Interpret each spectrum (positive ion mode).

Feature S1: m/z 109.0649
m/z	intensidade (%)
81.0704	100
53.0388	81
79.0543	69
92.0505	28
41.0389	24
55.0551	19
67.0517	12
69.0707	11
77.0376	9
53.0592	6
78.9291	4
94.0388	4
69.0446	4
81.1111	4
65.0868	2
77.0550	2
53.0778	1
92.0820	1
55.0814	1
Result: Precursor loses CO to 81.0704, CH2O to 79.0543. C7H9O+; most likely C7H8O as [M+H]+. No structure assigned. Confidence 0.79. tR 104.2 min.

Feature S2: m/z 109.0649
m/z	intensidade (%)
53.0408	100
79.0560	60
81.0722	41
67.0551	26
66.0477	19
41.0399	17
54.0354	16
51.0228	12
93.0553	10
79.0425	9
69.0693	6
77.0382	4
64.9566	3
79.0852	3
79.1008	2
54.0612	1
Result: Precursor loses C2H2O to 67.0551. Ion formula probably C7H9O+. May be an in-source fragment. tR 104.8 min.

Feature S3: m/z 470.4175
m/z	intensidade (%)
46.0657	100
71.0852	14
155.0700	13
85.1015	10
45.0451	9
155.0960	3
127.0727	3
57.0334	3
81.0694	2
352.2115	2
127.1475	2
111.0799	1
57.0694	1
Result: Candidate ion formulas, none certain: C28H56NO4+ 0.53. Under C28H56NO4+: assigned ions: 155.0700 C8H11O3+, 71.0852 C5H11+, 46.0657 C2H8N+. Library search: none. tR 103.8 min.

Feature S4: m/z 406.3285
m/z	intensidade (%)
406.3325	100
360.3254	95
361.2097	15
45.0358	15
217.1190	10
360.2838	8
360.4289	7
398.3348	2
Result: Precursor loses CH2O2 to 360.3254. C23H45NNaO3+; most likely C23H45NO3 as [M+Na]+. No structure assigned. This ion alone may not settle the call. Confidence 0.88. tR 105.2 min.

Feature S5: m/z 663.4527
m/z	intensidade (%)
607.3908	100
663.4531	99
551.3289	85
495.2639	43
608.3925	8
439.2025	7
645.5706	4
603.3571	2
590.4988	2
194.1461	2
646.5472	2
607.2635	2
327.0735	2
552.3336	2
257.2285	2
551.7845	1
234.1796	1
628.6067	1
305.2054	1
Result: Precursor loses C4H8 to 607.3908. Main product ions: 607.3908 C38H56O4P+, 551.3289 C34H48O4P+. Likely Tris(2,4-di-tert-butylphenyl)phosphate, CC(C)(C)c1ccc(OP(=O)(Oc2ccc(C(C)(C)C)cc2C(C)(C)C)Oc2ccc(C(C)(C)C)cc2C(C)(C)C)c(C(C)(C)C)c1 (C42H63O4P, [M+H]+). Likely class: Organic phosphoric acids and derivatives. Confidence 0.77. tR 104.5 min.
Structure candidates for C42H63O4P [M+H]+, most likely first: 0.77 Tris(2,4-di-tert-butylphenyl)phosphate, CC(C)(C)c1ccc(OP(=O)(Oc2ccc(C(C)(C)C)cc2C(C)(C)C)Oc2ccc(C(C)(C)C)cc2C(C)(C)C)c(C(C)(C)C)c1 | 0.23 something else

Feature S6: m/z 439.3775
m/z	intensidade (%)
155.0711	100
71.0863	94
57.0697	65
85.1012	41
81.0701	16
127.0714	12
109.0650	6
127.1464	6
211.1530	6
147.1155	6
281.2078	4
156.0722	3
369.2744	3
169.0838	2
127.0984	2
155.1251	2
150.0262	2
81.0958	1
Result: [M+H]+ of C27H50O4; a weak lead is CC(C)CCCCCCCCOC(=O)C1CCCCC1C(=O)OCCCCCC(C)C or something close to it. Confidence 0.53. tR 104.9 min.
Structure candidates for C27H50O4 [M+H]+, most likely first: 0.10 CC(C)CCCCCCCOC(=O)C1CCCCC1C(=O)OCCCCCCC(C)C (in silico) | 0.08 CC(C)CCCCCCCCOC(=O)C1CCCCC1C(=O)OCCCCCC(C)C | 0.07 CC(C)CCCCCCCCCOC(=O)C1CCCCC1C(=O)OCCCCC(C)C | 0.05 CC(C)CCCCCCCCCCOC(=O)C1CCCCC1C(=O)OCCCC(C)C | 0.03 CCCCCCCOC(=O)C1CCCCC1C(=O)OCCCCCCCCCC(C)C | 0.67 something else

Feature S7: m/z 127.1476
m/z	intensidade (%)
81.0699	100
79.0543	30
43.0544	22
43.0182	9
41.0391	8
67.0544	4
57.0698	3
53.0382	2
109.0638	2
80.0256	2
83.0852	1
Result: Composition C9H19+; not identified further. Much of the strong signal is not assigned to this ion. tR 104.4 min.

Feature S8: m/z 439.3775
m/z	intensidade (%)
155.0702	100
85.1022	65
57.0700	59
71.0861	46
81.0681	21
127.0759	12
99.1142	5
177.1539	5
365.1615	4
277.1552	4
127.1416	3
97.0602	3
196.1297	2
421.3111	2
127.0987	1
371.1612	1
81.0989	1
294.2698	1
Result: [M+H]+ of C27H50O4; a weak lead is CC(C)CCCCCCCCOC(=O)C1CCCCC1C(=O)OCCCCCC(C)C or something close to it. Likely class: Fatty Acyls. Confidence 0.53. tR 103.8 min.
Structure candidates for C27H50O4 [M+H]+, most likely first: 0.10 CC(C)CCCCCCCOC(=O)C1CCCCC1C(=O)OCCCCCCC(C)C (in silico) | 0.08 CC(C)CCCCCCCCOC(=O)C1CCCCC1C(=O)OCCCCCC(C)C | 0.07 CC(C)CCCCCCCCCOC(=O)C1CCCCC1C(=O)OCCCCC(C)C | 0.05 CC(C)CCCCCCCCCCOC(=O)C1CCCCC1C(=O)OCCCC(C)C | 0.03 CCCCCCCOC(=O)C1CCCCC1C(=O)OCCCCCCCCCC(C)C | 0.67 something else

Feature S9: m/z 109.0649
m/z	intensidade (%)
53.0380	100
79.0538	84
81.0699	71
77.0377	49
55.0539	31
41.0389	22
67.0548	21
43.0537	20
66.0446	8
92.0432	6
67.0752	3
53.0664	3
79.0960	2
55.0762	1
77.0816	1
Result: Precursor loses CO to 81.0699, CH2O to 79.0538, CH4O to 77.0377, C2H2O to 67.0548. Main product ions: 81.0699 C6H9+, 79.0538 C6H7+, 77.0377 C6H5+, 55.0539 C4H7+, 53.0380 C4H5+, 41.0389 C3H5+. C7H9O+; most likely C7H8O as [M+H]+. No structure assigned. Confidence 0.79. tR 105.4 min.

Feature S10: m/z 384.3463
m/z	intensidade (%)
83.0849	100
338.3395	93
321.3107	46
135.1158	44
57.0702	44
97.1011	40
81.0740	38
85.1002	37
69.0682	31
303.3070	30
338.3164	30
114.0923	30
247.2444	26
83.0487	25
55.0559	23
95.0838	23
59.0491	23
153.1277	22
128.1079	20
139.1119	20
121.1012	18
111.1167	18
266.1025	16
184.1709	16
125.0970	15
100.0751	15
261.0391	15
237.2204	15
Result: [M+H]+ of C23H45NO3; a weak lead is 23-amino-23-oxotricosanoic acid, NC(=O)CCCCCCCCCCCCCCCCCCCCCC(=O)O or something close to it. Confidence 0.64. tR 104.1 min.
Structure candidates for C23H45NO3 [M+H]+, most likely first: 0.64 23-amino-23-oxotricosanoic acid, NC(=O)CCCCCCCCCCCCCCCCCCCCCC(=O)O | 0.36 something else

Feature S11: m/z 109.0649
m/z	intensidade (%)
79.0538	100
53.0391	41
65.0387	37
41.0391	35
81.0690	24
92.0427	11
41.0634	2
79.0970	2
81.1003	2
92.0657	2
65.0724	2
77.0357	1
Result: Precursor loses CH2O to 79.0538. Peaks explained: 79.0538 C6H7+, 53.0391 C4H5+. C7H9O+; most likely C7H8O as [M+H]+. No structure assigned. Confidence 0.80. tR 103.6 min.

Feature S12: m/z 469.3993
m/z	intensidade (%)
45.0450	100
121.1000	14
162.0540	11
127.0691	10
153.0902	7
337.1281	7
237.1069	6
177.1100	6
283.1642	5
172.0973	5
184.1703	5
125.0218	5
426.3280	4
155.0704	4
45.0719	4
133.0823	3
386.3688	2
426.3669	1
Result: Candidate ion formulas, none certain: C27H53N2O4+ 0.46. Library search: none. tR 104.4 min.

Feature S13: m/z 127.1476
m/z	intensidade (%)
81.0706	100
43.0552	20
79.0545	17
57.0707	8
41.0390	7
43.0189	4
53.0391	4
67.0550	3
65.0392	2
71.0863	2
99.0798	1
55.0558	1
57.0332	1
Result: Peaks explained: 57.0707 C4H9+, 43.0552 C3H7+. Composition C9H19+; not identified further. Much of the strong signal is not assigned to this ion. tR 103.8 min.

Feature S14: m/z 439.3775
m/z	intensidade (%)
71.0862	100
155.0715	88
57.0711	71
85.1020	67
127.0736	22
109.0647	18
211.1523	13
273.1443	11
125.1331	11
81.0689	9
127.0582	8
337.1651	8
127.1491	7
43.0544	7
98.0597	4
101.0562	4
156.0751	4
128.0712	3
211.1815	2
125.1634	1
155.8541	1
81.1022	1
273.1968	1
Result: [M+H]+ of C27H50O4; a weak lead is CC(C)CCCCCCCCOC(=O)C1CCCCC1C(=O)OCCCCCC(C)C or something close to it. Likely class: Fatty Acyls. Confidence 0.53. tR 104.4 min.
Structure candidates for C27H50O4 [M+H]+, most likely first: 0.10 CC(C)CCCCCCCOC(=O)C1CCCCC1C(=O)OCCCCCCC(C)C (in silico) | 0.08 CC(C)CCCCCCCCOC(=O)C1CCCCC1C(=O)OCCCCCC(C)C | 0.07 CC(C)CCCCCCCCCOC(=O)C1CCCCC1C(=O)OCCCCC(C)C | 0.05 CC(C)CCCCCCCCCCOC(=O)C1CCCCC1C(=O)OCCCC(C)C | 0.03 CCCCCCCOC(=O)C1CCCCC1C(=O)OCCCCCCCCCC(C)C | 0.67 something else

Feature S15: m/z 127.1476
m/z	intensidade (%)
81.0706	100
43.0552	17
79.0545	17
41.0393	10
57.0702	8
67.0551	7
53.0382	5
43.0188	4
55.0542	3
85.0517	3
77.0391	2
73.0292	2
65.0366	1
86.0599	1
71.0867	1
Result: Composition C9H19+; not identified further. Much of the strong signal is not assigned to this ion. tR 105.0 min.

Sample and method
Sample origin: Homo sapiens
Instrument: 6545 Q-TOF LC/MS
This injection: a blank or control run
Data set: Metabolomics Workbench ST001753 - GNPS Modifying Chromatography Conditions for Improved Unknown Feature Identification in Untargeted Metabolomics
Tags: GNPS
